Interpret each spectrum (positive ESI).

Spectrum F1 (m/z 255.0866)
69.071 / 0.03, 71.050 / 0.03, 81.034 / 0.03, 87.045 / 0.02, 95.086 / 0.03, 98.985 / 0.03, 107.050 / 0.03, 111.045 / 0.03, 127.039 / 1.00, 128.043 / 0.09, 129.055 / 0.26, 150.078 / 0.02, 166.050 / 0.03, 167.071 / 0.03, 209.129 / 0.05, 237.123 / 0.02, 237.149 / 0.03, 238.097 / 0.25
Likely formula C12H14O6 ([M+H]+, ion C12H15O6+). Confidence 0.88. Retention 319 s.
Peak formulas, by exact mass: 129.055 C6H9O3+ | 127.039 C6H7O3+

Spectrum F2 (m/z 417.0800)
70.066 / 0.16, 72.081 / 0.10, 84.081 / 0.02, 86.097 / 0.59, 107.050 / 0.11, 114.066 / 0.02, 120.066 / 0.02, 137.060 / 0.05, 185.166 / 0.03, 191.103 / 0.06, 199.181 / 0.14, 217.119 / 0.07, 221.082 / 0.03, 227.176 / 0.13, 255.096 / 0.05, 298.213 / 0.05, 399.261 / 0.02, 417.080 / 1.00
Low-mass fragments fit 107.050 C7H7O+, 86.097 C5H12N+, 72.081 C4H10N+. Retention 319 s.

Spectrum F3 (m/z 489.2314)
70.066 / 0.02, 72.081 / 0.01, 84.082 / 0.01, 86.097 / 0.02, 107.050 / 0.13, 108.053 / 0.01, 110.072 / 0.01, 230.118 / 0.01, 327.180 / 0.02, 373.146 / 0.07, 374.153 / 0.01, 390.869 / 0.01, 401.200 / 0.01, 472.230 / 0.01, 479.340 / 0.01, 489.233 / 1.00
Precursor loses C6H10O5 to 327.180. Low-mass fragments fit 110.072 C5H8N3+, 107.050 C7H7O+, 86.097 C5H12N+, 72.081 C4H10N+. Retention 320 s.

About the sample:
Sample origin: Cyrtopodium glutiniferum
Acquired on: Q Exactive Plus
Preparation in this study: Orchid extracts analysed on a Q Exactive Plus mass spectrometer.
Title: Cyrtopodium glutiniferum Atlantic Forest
